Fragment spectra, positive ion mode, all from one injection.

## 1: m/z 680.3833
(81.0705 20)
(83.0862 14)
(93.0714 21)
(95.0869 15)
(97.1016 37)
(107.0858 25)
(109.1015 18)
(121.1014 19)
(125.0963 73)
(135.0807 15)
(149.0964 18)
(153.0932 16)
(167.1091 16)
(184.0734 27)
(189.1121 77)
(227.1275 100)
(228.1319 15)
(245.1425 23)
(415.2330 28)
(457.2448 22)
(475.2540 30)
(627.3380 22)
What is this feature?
Tentative composition C32H58NO14+. RT 271 s.
Peaks: 81.0705 = C6H9+; 83.0862 = C6H11+; 97.1016 = C7H13+; 107.0858 = C8H11+; 109.1015 = C8H13+; 149.0964 = C10H13O+; 184.0734 = C9H12O4+•; 189.1121 = C9H17O4+; 227.1275 = C12H19O4+; 415.2330 = C21H35O8+; 457.2448 = C23H37O9+; 475.2540 = C23H39O10+; 627.3380 = C32H51O12+ (loss of 2 H2O + NH3)

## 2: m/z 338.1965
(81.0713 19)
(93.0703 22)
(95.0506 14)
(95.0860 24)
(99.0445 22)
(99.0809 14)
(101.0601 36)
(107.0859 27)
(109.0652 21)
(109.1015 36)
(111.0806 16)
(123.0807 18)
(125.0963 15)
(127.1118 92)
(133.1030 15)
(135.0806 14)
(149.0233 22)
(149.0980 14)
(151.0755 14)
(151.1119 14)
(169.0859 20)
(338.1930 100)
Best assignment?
Formula candidates: C18H28NO5+, score 0.72. Under C18H28NO5+: fragment formulas: 169.0859 C9H13O3+, 151.1119 C10H15O+, 151.0755 C9H11O2+, 149.0233 C8H5O3+, 127.1118 C8H15O+, 111.0806 C7H11O+, 109.1015 C8H13+, 109.0652 C7H9O+, 107.0859 C8H11+, 101.0601 C5H9O2+, 99.0809 C6H11O+, 99.0445 C5H7O2+, 95.0860 C7H11+, 93.0703 C7H9+. RT 240 s.

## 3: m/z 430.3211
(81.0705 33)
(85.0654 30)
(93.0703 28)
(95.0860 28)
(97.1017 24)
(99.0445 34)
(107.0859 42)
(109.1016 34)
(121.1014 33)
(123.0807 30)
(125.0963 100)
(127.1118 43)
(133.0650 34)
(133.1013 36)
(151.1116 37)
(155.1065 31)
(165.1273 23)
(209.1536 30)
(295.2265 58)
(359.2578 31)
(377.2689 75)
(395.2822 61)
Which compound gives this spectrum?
Low-mass fragments fit 165.1273 C11H17O+, 155.1065 C9H15O2+, 151.1116 C10H15O+, 133.1013 C10H13+, 127.1118 C8H15O+, 109.1016 C8H13+, 107.0859 C8H11+, 99.0445 C5H7O2+, 97.1017 C7H13+, 95.0860 C7H11+, 93.0703 C7H9+, 85.0654 C5H9O+, 81.0705 C6H9+. RT 255 s.

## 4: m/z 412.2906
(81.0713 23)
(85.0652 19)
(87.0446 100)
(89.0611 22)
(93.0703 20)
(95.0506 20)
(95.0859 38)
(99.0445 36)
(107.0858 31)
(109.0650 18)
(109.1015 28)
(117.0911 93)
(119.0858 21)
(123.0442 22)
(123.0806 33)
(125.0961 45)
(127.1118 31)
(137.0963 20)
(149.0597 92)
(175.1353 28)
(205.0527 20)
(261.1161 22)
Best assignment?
Tentative composition C19H42NO8+. RT 235 s.
Peaks: 85.0652 = C5H9O+; 87.0446 = C4H7O2+; 93.0703 = C7H9+; 95.0859 = C7H11+; 99.0445 = C5H7O2+; 107.0858 = C8H11+; 109.0650 = C7H9O+; 109.1015 = C8H13+; 117.0911 = C6H13O2+; 119.0858 = C9H11+; 123.0442 = C7H7O2+; 127.1118 = C8H15O+; 137.0963 = C9H13O+; 149.0597 = C9H9O2+; 175.1353 = C12H17N+•

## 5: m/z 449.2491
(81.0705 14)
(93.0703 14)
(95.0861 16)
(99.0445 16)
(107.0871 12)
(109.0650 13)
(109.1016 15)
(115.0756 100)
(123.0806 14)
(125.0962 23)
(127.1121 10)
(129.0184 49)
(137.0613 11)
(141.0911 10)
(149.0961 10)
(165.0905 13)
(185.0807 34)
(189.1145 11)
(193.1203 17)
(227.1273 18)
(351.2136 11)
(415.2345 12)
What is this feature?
Low-mass fragments fit 149.0961 C10H13O+, 141.0911 C8H13O2+, 129.0184 C5H5O4+, 127.1121 C8H15O+, 115.0756 C6H11O2+, 109.1016 C8H13+, 109.0650 C7H9O+, 99.0445 C5H7O2+, 95.0861 C7H11+, 93.0703 C7H9+, 81.0705 C6H9+. RT 249 s.

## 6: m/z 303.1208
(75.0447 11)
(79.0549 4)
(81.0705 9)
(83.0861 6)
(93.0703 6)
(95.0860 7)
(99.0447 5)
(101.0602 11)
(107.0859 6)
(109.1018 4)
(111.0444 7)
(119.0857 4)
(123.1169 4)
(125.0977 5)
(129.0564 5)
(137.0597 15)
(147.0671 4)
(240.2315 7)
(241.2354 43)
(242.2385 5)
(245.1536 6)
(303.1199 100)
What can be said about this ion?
Tentative composition C15H20NaO5+. RT 263 s.
Peaks: 75.0447 = C3H7O2+; 79.0549 = C6H7+; 81.0705 = C6H9+; 83.0861 = C6H11+; 93.0703 = C7H9+; 95.0860 = C7H11+; 99.0447 = C5H7O2+; 101.0602 = C5H9O2+; 107.0859 = C8H11+; 109.1018 = C8H13+; 111.0444 = C6H7O2+; 119.0857 = C9H11+; 123.1169 = C9H15+; 137.0597 = C8H9O2+; 303.1199 = C15H20NaO5+ precursor

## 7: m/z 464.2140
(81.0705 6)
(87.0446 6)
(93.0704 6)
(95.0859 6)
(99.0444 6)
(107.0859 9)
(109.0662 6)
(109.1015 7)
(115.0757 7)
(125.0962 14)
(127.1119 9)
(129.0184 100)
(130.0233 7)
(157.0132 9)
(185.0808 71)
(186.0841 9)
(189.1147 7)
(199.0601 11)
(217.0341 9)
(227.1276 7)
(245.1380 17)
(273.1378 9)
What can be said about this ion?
Low-mass fragments fit 129.0184 C5H5O4+, 127.1119 C8H15O+, 115.0757 C6H11O2+, 109.1015 C8H13+, 107.0859 C8H11+, 99.0444 C5H7O2+, 95.0859 C7H11+, 93.0704 C7H9+, 87.0446 C4H7O2+, 81.0705 C6H9+. RT 251 s.

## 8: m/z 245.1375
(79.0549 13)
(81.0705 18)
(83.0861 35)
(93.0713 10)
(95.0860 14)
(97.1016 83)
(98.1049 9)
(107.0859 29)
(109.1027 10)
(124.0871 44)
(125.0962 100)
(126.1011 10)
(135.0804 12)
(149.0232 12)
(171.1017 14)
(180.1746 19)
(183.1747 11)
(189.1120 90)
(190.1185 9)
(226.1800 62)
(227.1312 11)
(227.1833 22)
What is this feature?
Low-mass fragments fit 171.1017 C9H15O3+, 124.0871 C6H10N3+, 107.0859 C8H11+, 97.1016 C7H13+, 95.0860 C7H11+, 83.0861 C6H11+, 81.0705 C6H9+, 79.0549 C6H7+. Formula candidates: C12H21O5+, score 0.33. RT 227 s.

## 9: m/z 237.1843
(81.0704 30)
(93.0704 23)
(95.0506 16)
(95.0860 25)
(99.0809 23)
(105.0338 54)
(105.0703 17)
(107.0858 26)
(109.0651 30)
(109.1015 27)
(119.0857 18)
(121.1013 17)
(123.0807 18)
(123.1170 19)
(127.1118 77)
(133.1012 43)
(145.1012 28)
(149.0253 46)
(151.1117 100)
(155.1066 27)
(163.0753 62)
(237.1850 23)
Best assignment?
Likely formula C15H24O2 ([M+H]+, ion C15H25O2+). RT 261 s.
Peaks: 81.0704 = C6H9+; 93.0704 = C7H9+; 95.0860 = C7H11+; 99.0809 = C6H11O+; 105.0338 = C7H5O+; 105.0703 = C8H9+; 107.0858 = C8H11+; 109.0651 = C7H9O+; 109.1015 = C8H13+; 119.0857 = C9H11+; 123.1170 = C9H15+; 127.1118 = C8H15O+; 133.1012 = C10H13+; 151.1117 = C10H15O+ (loss of C5H10O); 155.1066 = C9H15O2+ (loss of C6H10); 237.1850 = C15H25O2+ precursor

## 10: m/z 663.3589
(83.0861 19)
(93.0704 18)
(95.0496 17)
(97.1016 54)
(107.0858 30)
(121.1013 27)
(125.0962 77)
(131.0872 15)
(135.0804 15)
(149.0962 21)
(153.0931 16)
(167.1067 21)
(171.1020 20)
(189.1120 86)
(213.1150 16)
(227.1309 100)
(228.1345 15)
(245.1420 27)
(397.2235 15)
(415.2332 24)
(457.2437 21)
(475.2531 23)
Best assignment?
Likely formula C32H54O14 ([M+H]+, ion C32H55O14+). RT 270 s.
Peaks: 83.0861 = C6H11+; 93.0704 = C7H9+; 95.0496 = C6H7O+; 97.1016 = C7H13+; 107.0858 = C8H11+; 149.0962 = C10H13O+; 167.1067 = C10H15O2+; 171.1020 = C9H15O3+; 189.1120 = C9H17O4+; 397.2235 = C21H33O7+; 415.2332 = C21H35O8+; 457.2437 = C23H37O9+; 475.2531 = C23H39O10+

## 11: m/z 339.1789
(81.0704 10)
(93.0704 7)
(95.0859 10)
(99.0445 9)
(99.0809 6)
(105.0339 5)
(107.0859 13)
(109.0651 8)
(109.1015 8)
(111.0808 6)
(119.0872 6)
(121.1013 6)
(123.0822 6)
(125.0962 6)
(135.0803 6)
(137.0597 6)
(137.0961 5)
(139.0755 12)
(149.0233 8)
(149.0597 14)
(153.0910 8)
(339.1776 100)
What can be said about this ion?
Likely formula C16H28O6 ([M+Na]+, ion C16H28NaO6+). Another ion of the same compound would help confirm this. RT 257 s.
Peaks: 81.0704 = C6H9+; 93.0704 = C7H9+; 95.0859 = C7H11+; 99.0445 = C5H7O2+; 99.0809 = C6H11O+; 105.0339 = C7H5O+; 107.0859 = C8H11+; 109.0651 = C7H9O+; 109.1015 = C8H13+; 111.0808 = C7H11O+; 137.0597 = C8H9O2+; 137.0961 = C9H13O+; 139.0755 = C8H11O2+; 149.0233 = C8H5O3+; 149.0597 = C9H9O2+; 153.0910 = C9H13O2+; 339.1776 = C16H28NaO6+ precursor

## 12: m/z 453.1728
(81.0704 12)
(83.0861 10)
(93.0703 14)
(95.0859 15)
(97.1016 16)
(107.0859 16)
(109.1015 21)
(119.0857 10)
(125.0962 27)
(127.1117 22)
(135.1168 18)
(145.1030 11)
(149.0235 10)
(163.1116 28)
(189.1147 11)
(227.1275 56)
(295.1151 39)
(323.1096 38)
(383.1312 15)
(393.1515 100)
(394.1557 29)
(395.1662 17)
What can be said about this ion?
Losses from the precursor: C2H4O2 to 393.1515. Low-mass fragments fit 163.1116 C11H15O+, 135.1168 C10H15+, 127.1117 C8H15O+, 119.0857 C9H11+, 109.1015 C8H13+, 107.0859 C8H11+, 97.1016 C7H13+, 95.0859 C7H11+, 93.0703 C7H9+, 83.0861 C6H11+, 81.0704 C6H9+. RT 269 s.

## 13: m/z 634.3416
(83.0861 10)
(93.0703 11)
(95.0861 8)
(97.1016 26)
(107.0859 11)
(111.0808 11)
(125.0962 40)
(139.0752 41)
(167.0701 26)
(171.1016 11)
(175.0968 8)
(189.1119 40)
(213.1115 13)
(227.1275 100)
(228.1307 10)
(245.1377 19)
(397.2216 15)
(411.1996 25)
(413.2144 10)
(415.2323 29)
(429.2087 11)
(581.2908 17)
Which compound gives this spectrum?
Tentative composition C30H52NO13+. RT 271 s.
Peaks: 83.0861 = C6H11+; 93.0703 = C7H9+; 95.0861 = C7H11+; 97.1016 = C7H13+; 107.0859 = C8H11+; 111.0808 = C7H11O+; 139.0752 = C8H11O2+; 167.0701 = C9H11O3+; 171.1016 = C9H15O3+; 175.0968 = C8H15O4+; 189.1119 = C9H17O4+; 213.1115 = C11H17O4+; 227.1275 = C12H19O4+; 245.1377 = C12H21O5+; 397.2216 = C21H33O7+; 415.2323 = C21H35O8+

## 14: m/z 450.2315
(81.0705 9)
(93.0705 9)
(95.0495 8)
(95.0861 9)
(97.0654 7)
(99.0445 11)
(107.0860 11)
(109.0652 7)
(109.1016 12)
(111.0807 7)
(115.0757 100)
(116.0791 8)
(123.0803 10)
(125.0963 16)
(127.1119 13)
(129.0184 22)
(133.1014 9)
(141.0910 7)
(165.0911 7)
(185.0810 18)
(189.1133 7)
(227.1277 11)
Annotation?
Tentative composition C20H36NO10+. Another ion of the same compound would help confirm this. RT 256 s.
Peaks: 81.0705 = C6H9+; 93.0705 = C7H9+; 95.0495 = C6H7O+; 95.0861 = C7H11+; 97.0654 = C6H9O+; 99.0445 = C5H7O2+; 107.0860 = C8H11+; 109.0652 = C7H9O+; 109.1016 = C8H13+; 111.0807 = C7H11O+; 115.0757 = C6H11O2+; 127.1119 = C8H15O+; 129.0184 = C5H5O4+; 133.1014 = C10H13+; 141.0910 = C8H13O2+; 165.0911 = C10H13O2+; 185.0810 = C9H13O4+; 227.1277 = C12H19O4+

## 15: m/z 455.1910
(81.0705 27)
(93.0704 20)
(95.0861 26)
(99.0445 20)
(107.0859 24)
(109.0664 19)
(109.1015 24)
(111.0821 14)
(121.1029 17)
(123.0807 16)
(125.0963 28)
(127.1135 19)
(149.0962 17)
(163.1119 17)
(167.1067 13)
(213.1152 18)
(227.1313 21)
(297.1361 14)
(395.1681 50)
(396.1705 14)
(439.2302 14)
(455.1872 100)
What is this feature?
Likely formula C20H32O10 ([M+Na]+, ion C20H32NaO10+). RT 256 s.
Peaks: 81.0705 = C6H9+; 93.0704 = C7H9+; 95.0861 = C7H11+; 99.0445 = C5H7O2+; 107.0859 = C8H11+; 109.1015 = C8H13+; 149.0962 = C10H13O+; 163.1119 = C11H15O+; 167.1067 = C10H15O2+; 395.1681 = C18H28NaO8+ (loss of C2H4O2); 455.1872 = C20H32NaO10+ precursor

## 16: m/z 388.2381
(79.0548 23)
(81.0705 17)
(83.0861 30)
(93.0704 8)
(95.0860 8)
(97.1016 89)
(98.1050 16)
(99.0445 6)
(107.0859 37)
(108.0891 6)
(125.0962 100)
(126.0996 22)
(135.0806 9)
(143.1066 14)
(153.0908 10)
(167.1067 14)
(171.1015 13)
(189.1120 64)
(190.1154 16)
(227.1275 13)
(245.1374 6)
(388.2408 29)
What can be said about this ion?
Low-mass fragments fit 171.1015 C9H15O3+, 143.1066 C8H15O2+, 107.0859 C8H11+, 99.0445 C5H7O2+, 97.1016 C7H13+, 95.0860 C7H11+, 93.0704 C7H9+, 83.0861 C6H11+, 81.0705 C6H9+, 79.0548 C6H7+. RT 229 s.

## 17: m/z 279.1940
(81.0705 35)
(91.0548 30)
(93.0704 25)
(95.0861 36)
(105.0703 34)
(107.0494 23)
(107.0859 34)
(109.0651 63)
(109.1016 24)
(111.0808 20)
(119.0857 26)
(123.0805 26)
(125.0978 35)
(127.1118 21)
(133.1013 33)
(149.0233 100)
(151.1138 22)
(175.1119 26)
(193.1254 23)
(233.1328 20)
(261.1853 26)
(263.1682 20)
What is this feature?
Low-mass fragments fit 133.1013 C10H13+, 127.1118 C8H15O+, 119.0857 C9H11+, 111.0808 C7H11O+, 109.1016 C8H13+, 109.0651 C7H9O+, 107.0859 C8H11+, 107.0494 C7H7O+, 105.0703 C8H9+, 95.0861 C7H11+, 93.0704 C7H9+, 91.0548 C7H7+, 81.0705 C6H9+. Often a marker: 91.0548 (benzyl or tropylium); isomers are possible. RT 249 s.

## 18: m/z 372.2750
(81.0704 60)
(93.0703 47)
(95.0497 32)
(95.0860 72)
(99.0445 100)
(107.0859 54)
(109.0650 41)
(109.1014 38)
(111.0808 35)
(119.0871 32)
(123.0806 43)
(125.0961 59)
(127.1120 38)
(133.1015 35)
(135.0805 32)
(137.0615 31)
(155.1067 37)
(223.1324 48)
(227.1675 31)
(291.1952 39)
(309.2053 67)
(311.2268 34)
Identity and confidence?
Formula candidates: C20H38NO5+, score 0.58. Under C20H38NO5+: fragment formulas: 309.2053 C18H29O4+, 291.1952 C18H27O3+, 155.1067 C9H15O2+, 133.1015 C10H13+, 127.1120 C8H15O+, 111.0808 C7H11O+, 109.1014 C8H13+, 109.0650 C7H9O+, 107.0859 C8H11+, 99.0445 C5H7O2+, 95.0860 C7H11+, 95.0497 C6H7O+, 93.0703 C7H9+, 81.0704 C6H9+. RT 226 s.

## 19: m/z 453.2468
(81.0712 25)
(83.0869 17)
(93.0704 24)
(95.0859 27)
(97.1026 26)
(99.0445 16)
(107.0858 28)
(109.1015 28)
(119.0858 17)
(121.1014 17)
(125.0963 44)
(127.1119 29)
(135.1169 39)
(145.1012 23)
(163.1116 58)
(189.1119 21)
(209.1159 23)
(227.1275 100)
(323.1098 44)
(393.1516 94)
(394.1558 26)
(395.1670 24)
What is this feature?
Possibly a dimer of the ion at 227.1275. Low-mass fragments fit 163.1116 C11H15O+, 145.1012 C11H13+, 135.1169 C10H15+, 127.1119 C8H15O+, 119.0858 C9H11+, 109.1015 C8H13+, 107.0858 C8H11+, 99.0445 C5H7O2+, 95.0859 C7H11+, 93.0704 C7H9+. RT 264 s.

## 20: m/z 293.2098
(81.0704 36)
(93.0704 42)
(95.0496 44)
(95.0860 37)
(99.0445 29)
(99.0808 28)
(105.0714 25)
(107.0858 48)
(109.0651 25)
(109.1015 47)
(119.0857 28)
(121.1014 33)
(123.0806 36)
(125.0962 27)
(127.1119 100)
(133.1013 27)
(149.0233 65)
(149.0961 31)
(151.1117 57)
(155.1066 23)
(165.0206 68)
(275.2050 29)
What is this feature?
Low-mass fragments fit 155.1066 C9H15O2+, 151.1117 C10H15O+, 149.0961 C10H13O+, 133.1013 C10H13+, 127.1119 C8H15O+, 119.0857 C9H11+, 109.1015 C8H13+, 109.0651 C7H9O+, 107.0858 C8H11+, 99.0808 C6H11O+, 99.0445 C5H7O2+, 95.0860 C7H11+, 95.0496 C6H7O+, 93.0704 C7H9+, 81.0704 C6H9+. RT 249 s.

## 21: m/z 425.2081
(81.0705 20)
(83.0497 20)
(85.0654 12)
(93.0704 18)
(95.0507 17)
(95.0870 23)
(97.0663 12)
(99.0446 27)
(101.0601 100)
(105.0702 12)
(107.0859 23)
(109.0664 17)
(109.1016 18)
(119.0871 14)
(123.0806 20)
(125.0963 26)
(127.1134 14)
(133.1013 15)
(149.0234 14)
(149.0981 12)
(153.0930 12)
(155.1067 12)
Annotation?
Low-mass fragments fit 155.1067 C9H15O2+, 133.1013 C10H13+, 109.1016 C8H13+, 107.0859 C8H11+, 105.0702 C8H9+, 101.0601 C5H9O2+, 99.0446 C5H7O2+, 93.0704 C7H9+, 85.0654 C5H9O+, 83.0497 C5H7O+, 81.0705 C6H9+. RT 244 s.

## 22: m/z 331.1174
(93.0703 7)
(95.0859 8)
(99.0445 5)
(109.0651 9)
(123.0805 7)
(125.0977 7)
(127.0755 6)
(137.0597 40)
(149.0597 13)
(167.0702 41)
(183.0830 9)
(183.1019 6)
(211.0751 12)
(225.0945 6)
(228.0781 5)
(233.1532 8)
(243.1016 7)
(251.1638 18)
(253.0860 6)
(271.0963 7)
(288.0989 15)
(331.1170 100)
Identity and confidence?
Likely formula C18H18O6 ([M+H]+, ion C18H19O6+). RT 233 s.
Peaks: 93.0703 = C7H9+; 95.0859 = C7H11+; 99.0445 = C5H7O2+; 109.0651 = C7H9O+; 127.0755 = C7H11O2+; 137.0597 = C8H9O2+; 149.0597 = C9H9O2+; 167.0702 = C9H11O3+; 183.1019 = C10H15O3+; 211.0751 = C14H11O2+; 228.0781 = C14H12O3+•; 243.1016 = C15H15O3+ (loss of C3H4O3); 253.0860 = C16H13O3+ (loss of C2H6O3); 271.0963 = C16H15O4+ (loss of C2H4O2); 288.0989 = C16H16O5+•; 331.1170 = C18H19O6+ precursor

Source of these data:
Study organism: Bike
MS platform: Q Exactive
Study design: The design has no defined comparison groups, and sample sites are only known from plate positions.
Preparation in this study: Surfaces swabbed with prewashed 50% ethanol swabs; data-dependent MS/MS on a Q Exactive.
This injection: extract: 50% ethanol swab; setting: bike and helmet surfaces; material: swab of bike, helmet or lock surface
Data set: Wide MS Course Human Habitat Group 1
